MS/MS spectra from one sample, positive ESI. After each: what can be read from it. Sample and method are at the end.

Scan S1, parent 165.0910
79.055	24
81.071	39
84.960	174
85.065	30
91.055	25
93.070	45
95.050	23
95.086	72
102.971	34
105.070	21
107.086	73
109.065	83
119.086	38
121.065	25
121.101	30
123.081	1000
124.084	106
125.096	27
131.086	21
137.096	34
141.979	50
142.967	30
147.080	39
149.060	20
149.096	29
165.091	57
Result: C10H13O2+; most likely C10H12O2 as [M+H]+. No structure assigned. Confidence 0.83. Elutes at 83 s.
Fragment ions: 93.070 C7H9+ loss of C3H4O2; 95.086 C7H11+ loss of C3H2O2; 107.086 C8H11+ loss of C2H2O2; 109.065 C7H9O+ loss of C3H4O; 123.081 C8H11O+ loss of C2H2O; 165.091 C10H13O2+ (precursor)

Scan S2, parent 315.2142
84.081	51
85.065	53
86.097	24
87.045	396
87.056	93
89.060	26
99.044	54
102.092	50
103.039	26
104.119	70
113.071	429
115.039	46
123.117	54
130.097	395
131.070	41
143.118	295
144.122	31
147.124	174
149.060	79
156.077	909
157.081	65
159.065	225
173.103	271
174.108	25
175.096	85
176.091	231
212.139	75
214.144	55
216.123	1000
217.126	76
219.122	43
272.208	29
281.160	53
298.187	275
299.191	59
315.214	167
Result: Small ions: 173.103 C6H13N4O2+, 156.077 C6H10N3O2+, 147.124 C5H15N4O+, 143.118 C7H15N2O+, 130.097 C5H12N3O+, 123.117 C9H15+, 113.071 C5H9N2O+, 104.119 C4H14N3+, 102.092 C5H12NO+, 99.044 C5H7O2+, 87.056 C3H7N2O+, 87.045 C4H7O2+, 85.065 C5H9O+, 84.081 C5H10N+. Candidate ion formulas, none certain: C13H27N6O3+ (score 0.41, explains 78%). Elutes at 83 s.

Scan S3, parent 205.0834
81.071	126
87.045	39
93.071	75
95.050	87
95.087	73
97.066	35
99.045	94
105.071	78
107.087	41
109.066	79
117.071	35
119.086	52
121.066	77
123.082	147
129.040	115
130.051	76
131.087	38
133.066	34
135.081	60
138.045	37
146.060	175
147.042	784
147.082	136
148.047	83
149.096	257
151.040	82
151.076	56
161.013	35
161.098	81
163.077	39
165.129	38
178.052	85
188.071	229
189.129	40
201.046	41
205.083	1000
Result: Composition C10H14NaO3+; not identified further. Another ion of the same compound would help confirm this. Elutes at 83 s.

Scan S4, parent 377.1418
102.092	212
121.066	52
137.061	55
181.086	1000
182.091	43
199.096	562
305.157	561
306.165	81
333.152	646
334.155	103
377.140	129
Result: Best ion formula, uncertain: C14H26NaO10+. Another ion of the same compound would help confirm this. Confidence 0.72. Elutes at 84 s.
Fragment ions: 181.086 C10H13O3+; 199.096 C10H15O4+; 305.157 C12H26NaO7+ loss of C2O3; 333.152 C13H26NaO8+ loss of CO2; 377.140 C14H26NaO10+ (precursor)

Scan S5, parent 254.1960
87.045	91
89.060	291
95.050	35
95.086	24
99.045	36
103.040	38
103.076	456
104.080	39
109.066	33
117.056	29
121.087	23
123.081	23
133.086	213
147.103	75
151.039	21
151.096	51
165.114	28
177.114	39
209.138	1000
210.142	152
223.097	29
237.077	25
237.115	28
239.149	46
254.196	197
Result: C11H28NO5+; most likely C11H24O5 as [M+NH4]+. No structure assigned. Likely class: Organooxygen compounds. Confidence 0.75. Elutes at 84 s.
Fragment ions: 87.045 C4H7O2+; 89.060 C4H9O2+; 103.076 C5H11O2+; 151.096 C6H15O4+; 209.138 C9H21O5+ loss of C2H7N; 254.196 C11H28NO5+ (precursor)
Possible structures for C11H24O5 [M+NH4]+ (probability): 1-[2-[2-(2-ethoxyethoxy)ethoxy]ethoxy]-2-methoxyethane, CCOCCOCCOCCOCCOC (0.21); not listed (0.79)

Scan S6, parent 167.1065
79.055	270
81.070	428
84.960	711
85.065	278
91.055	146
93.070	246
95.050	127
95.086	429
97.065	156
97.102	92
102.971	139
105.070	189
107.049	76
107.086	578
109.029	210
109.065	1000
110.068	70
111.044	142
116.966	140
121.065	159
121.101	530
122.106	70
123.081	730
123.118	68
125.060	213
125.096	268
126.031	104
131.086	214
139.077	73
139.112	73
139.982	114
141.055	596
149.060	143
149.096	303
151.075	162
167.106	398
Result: C10H15O2+; most likely C10H14O2 as [M+H]+. No structure assigned. Confidence 0.86. Elutes at 89 s.
Fragment ions: 79.055 C6H7+ loss of C4H8O2; 81.070 C6H9+ loss of C4H6O2; 85.065 C5H9O+ loss of C5H6O; 91.055 C7H7+ loss of C3H8O2; 93.070 C7H9+ loss of C3H6O2; 95.050 C6H7O+ loss of C4H8O; 95.086 C7H11+ loss of C3H4O2; 97.065 C6H9O+ loss of C4H6O; 97.102 C7H13+ loss of C3H2O2; 105.070 C8H9+ loss of C2H6O2; 107.049 C7H7O+ loss of C3H8O; 107.086 C8H11+ loss of C2H4O2; 109.029 C6H5O2+ loss of C4H10; 109.065 C7H9O+ loss of C3H6O; 111.044 C6H7O2+ loss of C4H8; 121.065 C8H9O+ loss of C2H6O; 121.101 C9H13+ loss of CH2O2; 123.081 C8H11O+ loss of C2H4O; 125.060 C7H9O2+ loss of C3H6; 125.096 C8H13O+ loss of C2H2O; 131.086 C10H11+ loss of 2 H2O; 139.112 C9H15O+ loss of CO; 149.096 C10H13O+ loss of H2O; 151.075 C9H11O2+ loss of CH4; 167.106 C10H15O2+ (precursor)

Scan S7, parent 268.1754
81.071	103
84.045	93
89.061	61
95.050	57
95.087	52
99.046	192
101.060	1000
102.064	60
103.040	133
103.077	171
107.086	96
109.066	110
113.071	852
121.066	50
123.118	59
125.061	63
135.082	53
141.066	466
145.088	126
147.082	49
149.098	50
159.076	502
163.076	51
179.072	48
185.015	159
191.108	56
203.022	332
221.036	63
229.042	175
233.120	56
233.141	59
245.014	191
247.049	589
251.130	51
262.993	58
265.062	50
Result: Best ion formula, uncertain: C11H26NO6+. This scan alone may not settle the call. Much of the strong signal is not assigned to this ion. Elutes at 90 s.

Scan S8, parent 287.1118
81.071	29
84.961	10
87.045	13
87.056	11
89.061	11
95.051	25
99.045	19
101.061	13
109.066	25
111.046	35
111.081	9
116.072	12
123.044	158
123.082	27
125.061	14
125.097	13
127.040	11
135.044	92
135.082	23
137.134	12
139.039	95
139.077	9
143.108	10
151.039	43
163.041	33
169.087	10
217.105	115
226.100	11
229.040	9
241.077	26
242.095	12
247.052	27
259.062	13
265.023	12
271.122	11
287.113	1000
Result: Best ion formula, uncertain: C13H19O7+. Confidence 0.77. Elutes at 90 s.
Fragment ions: 87.045 C4H7O2+; 99.045 C5H7O2+; 111.081 C7H11O+; 123.044 C7H7O2+; 125.061 C7H9O2+; 127.040 C6H7O3+; 135.044 C8H7O2+; 137.134 C10H17+; 139.039 C7H7O3+; 151.039 C8H7O3+; 287.113 C13H19O7+ (precursor)

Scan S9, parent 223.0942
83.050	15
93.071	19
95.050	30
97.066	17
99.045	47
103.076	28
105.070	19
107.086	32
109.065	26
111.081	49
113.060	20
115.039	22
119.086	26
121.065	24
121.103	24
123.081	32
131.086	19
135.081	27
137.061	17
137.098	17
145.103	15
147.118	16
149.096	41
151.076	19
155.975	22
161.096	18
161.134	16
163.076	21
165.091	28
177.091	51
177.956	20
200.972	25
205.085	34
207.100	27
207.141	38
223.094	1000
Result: Best ion formula, uncertain: C10H16NaO4+. Elutes at 93 s.

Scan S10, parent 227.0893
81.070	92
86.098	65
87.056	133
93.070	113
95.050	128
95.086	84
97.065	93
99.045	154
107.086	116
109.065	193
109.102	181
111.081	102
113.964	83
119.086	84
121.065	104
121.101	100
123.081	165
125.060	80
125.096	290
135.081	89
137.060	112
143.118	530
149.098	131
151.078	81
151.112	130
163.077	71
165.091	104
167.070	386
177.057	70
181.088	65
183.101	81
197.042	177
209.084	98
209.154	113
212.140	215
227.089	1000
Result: Small ions: 125.096 C8H13O+, 111.081 C7H11O+, 99.045 C5H7O2+, 97.065 C6H9O+, 95.086 C7H11+, 87.056 C3H7N2O+, 81.070 C6H9+. Elutes at 94 s.

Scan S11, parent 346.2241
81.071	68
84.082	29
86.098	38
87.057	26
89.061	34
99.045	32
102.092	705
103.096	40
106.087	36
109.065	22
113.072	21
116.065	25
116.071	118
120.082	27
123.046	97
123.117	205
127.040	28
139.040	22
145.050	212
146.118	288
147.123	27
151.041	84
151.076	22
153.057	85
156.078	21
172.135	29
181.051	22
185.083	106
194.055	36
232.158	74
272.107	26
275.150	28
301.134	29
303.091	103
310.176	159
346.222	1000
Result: Small ions: 146.118 C7H16NO2+, 123.117 C9H15+, 116.071 C5H10NO2+, 102.092 C5H12NO+. Elutes at 95 s.

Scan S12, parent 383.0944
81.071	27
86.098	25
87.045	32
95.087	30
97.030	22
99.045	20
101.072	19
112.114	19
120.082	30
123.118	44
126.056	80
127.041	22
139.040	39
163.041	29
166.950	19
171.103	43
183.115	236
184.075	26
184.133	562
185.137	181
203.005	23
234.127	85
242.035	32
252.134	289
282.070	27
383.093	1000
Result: Composition C15H20NaO10+; not identified further. This scan alone may not settle the call. Elutes at 95 s.

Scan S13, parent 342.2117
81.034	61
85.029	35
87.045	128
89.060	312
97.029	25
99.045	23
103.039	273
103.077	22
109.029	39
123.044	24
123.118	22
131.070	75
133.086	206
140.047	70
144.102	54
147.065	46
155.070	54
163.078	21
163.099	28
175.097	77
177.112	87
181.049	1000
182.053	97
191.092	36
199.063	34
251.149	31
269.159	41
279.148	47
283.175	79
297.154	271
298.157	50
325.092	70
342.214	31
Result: Best ion formula, uncertain: C14H32NO8+. Confidence 0.67. Elutes at 95 s.
Fragment ions: 81.034 C5H5O+; 87.045 C4H7O2+; 89.060 C4H9O2+; 103.039 C4H7O3+; 131.070 C6H11O3+; 147.065 C6H11O4+; 155.070 C8H11O3+; 175.097 C8H15O4+; 181.049 C9H9O4+; 269.159 C11H25O7+ loss of C3H7NO; 283.175 C12H27O7+ loss of C2H5NO; 297.154 C12H25O8+ loss of C2H7N; 342.214 C14H32NO8+ (precursor)

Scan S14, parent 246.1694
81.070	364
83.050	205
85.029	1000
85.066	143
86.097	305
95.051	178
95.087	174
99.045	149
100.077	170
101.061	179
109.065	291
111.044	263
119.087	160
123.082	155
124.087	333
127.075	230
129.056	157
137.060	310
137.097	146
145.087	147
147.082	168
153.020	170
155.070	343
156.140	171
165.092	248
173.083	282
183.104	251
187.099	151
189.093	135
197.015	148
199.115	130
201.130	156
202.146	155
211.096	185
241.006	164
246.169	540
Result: Best ion formula, uncertain: C12H24NO4+. Elutes at 97 s.

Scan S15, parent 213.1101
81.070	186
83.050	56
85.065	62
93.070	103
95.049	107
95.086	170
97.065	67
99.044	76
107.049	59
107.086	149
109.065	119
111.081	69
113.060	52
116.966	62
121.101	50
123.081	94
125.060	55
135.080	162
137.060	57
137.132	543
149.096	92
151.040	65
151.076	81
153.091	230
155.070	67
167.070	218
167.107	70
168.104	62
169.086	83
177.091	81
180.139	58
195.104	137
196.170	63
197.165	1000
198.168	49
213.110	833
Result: Small ions: 155.070 C8H11O3+, 137.132 C10H17+, 135.080 C9H11O+, 85.065 C5H9O+. Elutes at 98 s.

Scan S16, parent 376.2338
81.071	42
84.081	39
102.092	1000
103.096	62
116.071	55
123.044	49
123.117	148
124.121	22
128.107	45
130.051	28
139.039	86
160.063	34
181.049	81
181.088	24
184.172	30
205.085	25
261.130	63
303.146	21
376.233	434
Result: Small ions: 139.039 C7H7O3+, 123.117 C9H15+, 116.071 C5H10NO2+, 102.092 C5H12NO+. Candidate ion formulas, none certain: C18H34NO7+ (score 0.18, explains 62%). Elutes at 100 s.

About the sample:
Organism or sample type: Homo sapiens
Mass spectrometer: Q Exactive
Study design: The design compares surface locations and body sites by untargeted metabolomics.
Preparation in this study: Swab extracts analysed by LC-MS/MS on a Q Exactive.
Area: left
Material: skin swab
Study: MS Human habitat Group 3
MassIVE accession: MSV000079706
